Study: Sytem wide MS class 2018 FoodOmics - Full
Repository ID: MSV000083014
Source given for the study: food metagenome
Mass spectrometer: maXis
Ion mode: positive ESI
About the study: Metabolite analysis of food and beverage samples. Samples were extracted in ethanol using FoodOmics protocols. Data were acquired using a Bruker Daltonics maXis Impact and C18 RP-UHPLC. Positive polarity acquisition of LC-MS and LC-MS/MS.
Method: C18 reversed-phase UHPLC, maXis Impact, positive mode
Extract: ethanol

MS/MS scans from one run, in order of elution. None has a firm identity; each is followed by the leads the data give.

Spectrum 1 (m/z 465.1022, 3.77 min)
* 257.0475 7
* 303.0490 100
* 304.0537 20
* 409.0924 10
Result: Tentative composition C21H21O12+. Likely class: Flavonoids. Estimated probability 0.80.
Fragment ions: 303.0490: C15H11O7+ (C6H10O5 lost)

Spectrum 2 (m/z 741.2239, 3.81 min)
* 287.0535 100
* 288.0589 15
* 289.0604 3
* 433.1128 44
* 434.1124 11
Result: [M+H]+ of C33H40O19; a weak lead is CC1OC(Oc2c(-c3ccc(O)cc3)oc3cc(OC4OC(CO)C(O)C(O)C4OC4OC(C)C(O)C(O)C4O)cc(O)c3c2=O)C(O)C(O)C1O or something close to it. Likely class: Flavonoids. Estimated probability 0.53.
Candidates for C33H40O19 [M+H]+, with the chance of each: CC1OC(Oc2cc(O)c3c(=O)c(OC4OC(C)C(O)C(O)C4OC4OC(CO)C(O)C(O)C4O)c(-c4ccc(O)cc4)oc3c2)C(O)C(O)C1O (0.13); CC1OC(Oc2cc(O)c3c(=O)c(OC4OC(C)C(OC5OC(CO)C(O)C(O)C5O)C(O)C4O)c(-c4ccc(O)cc4)oc3c2)C(O)C(O)C1O (0.13); Kaempferol-3-Glucoside-2''-Rhamnoside-7-Rhamnoside, CC1OC(Oc2cc(O)c3c(=O)c(OC4OC(CO)C(O)C(O)C4OC4OC(C)C(O)C(O)C4O)c(-c4ccc(O)cc4)oc3c2)C(O)C(O)C1O (0.08); CC1OC(Oc2c(-c3ccc(O)cc3)oc3cc(OC4OC(CO)C(O)C(O)C4OC4OC(C)C(O)C(O)C4O)cc(O)c3c2=O)C(O)C(O)C1O (0.08); not listed (0.58)
Fragment ions: 287.0535: C15H11O6+; 433.1128: C21H21O10+

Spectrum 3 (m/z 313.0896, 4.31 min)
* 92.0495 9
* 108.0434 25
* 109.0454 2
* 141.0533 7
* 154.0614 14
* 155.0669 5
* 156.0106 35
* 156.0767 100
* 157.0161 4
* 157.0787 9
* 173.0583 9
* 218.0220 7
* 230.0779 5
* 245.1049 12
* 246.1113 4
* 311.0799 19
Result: Small ions: 92.0495 C6H6N+. Tentative formulas, best first: C13H12F3N4O2+ 0.14.
